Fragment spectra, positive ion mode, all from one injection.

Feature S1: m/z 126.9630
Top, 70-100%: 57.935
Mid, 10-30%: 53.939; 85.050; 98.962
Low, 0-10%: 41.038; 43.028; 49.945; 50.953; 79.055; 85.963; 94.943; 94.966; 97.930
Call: Reads as inorganic or metal-containing ion. (p = 0.80). tR 97.5 min.

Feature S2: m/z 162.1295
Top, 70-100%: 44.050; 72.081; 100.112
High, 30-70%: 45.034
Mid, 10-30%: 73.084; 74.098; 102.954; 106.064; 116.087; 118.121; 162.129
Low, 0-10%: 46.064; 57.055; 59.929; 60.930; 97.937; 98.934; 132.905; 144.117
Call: Neutral losses: C2H6O to 116.087. Low-mass fragments fit 100.112 C6H14N+, 72.081 C4H10N+, 46.064 C2H8N+, 44.050 C2H6N+. No confident formula. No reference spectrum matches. tR 97.7 min.

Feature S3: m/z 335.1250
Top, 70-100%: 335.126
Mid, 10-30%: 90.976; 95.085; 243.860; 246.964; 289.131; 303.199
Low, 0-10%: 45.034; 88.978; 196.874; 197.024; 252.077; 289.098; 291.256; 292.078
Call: Low-mass fragments fit 95.085 C7H11+, 45.034 C2H5O+. No confident formula. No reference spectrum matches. tR 97.8 min.

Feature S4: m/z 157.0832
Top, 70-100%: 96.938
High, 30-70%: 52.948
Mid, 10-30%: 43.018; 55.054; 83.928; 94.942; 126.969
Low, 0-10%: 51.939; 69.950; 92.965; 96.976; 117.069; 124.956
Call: Reads as inorganic or metal-containing ion. (p = 0.80). tR 97.9 min.

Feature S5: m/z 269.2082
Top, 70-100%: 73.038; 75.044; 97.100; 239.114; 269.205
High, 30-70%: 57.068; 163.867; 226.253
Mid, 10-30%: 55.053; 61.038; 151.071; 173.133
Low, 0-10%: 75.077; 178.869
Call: Low-mass fragments fit 97.100 C7H13+, 75.044 C3H7O2+. No confident formula. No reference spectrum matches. tR 98.0 min.

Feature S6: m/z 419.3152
Top, 70-100%: 71.086 [C5H11+]; 149.024 [C8H5O3+]
High, 30-70%: 43.055 [C3H7+]; 57.070 [C4H9+]; 85.102 [C6H13+]
Mid, 10-30%: 88.114; 108.043; 237.082; 310.870; 326.026; 331.334 [C24H43+ loss of C2O4]; 350.269
Low, 0-10%: 46.065; 64.975; 65.034; 86.105; 127.151; 163.061; 257.881; 262.119; 278.797; 346.285
Call: Ion formula probably C26H43O4+. The call may need more than this one scan. (p = 0.72). tR 98.0 min.

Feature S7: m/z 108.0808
Top, 70-100%: 108.079 [C7H10N+ (precursor)]
Mid, 10-30%: 65.037 [C5H5+ loss of C2H5N]; 67.053 [C5H7+ loss of C2H3N]
Low, 0-10%: 41.038 [C3H5+ loss of C4H5N]; 64.025; 66.033 [C4H4N+ loss of C3H6]; 66.930; 67.040; 80.048; 81.052; 81.069 [C6H9+ loss of HCN]; 92.047; 93.057 [C6H7N+•]
Call: Ion formula probably C7H10N+. The call may need more than this one scan. (p = 0.84). tR 98.3 min.

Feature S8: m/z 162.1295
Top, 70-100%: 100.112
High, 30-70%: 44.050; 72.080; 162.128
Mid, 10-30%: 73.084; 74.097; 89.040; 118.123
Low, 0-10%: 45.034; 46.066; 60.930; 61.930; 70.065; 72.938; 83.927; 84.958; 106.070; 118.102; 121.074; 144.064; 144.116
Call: Low-mass fragments fit 100.112 C6H14N+, 74.097 C4H12N+, 72.080 C4H10N+, 70.065 C4H8N+, 44.050 C2H6N+. No confident formula. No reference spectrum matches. tR 98.4 min.

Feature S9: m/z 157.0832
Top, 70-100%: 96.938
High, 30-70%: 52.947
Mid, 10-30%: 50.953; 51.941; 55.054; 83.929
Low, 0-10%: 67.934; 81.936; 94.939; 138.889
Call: Reads as inorganic or metal-containing ion. (p = 0.80). tR 98.5 min.

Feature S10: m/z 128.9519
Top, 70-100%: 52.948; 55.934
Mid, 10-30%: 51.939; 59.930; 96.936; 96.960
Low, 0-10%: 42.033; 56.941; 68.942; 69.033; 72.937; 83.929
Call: Reads as inorganic or metal-containing ion. (p = 0.80). tR 98.5 min.

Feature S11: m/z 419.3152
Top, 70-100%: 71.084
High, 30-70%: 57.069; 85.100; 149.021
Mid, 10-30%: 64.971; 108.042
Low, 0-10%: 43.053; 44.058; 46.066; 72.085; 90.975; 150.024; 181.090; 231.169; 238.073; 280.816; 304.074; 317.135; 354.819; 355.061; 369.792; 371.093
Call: Ion formula probably C26H43O4+. The call may need more than this one scan. tR 98.8 min.

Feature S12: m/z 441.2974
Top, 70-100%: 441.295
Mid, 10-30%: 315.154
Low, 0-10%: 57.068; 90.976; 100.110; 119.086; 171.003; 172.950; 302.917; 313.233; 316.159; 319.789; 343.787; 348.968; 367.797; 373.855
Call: Ion C26H42NaO4+, likely [M+Na]+ of C26H42O4; structure open. tR 99.0 min.

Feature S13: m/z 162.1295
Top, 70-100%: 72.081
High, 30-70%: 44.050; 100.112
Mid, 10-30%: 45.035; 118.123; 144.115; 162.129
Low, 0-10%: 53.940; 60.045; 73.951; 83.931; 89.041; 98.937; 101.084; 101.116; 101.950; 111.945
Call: Low-mass fragments fit 100.112 C6H14N+, 44.050 C2H6N+. No confident formula. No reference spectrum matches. tR 99.0 min.

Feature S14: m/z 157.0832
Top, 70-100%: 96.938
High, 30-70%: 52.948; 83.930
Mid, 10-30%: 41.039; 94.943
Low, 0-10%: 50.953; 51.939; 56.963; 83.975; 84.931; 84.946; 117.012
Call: Reads as inorganic or metal-containing ion. (p = 0.80). tR 99.0 min.

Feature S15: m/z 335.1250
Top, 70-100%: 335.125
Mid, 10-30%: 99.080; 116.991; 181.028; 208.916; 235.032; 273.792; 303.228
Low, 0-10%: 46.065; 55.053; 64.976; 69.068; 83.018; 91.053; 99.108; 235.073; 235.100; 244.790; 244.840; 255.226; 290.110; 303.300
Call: Low-mass fragments fit 55.053 C4H7+, 46.065 C2H8N+. No confident formula. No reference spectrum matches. tR 99.0 min.

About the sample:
Organism or sample type: Homo sapiens
MS platform: 6545 Q-TOF LC/MS
Dataset: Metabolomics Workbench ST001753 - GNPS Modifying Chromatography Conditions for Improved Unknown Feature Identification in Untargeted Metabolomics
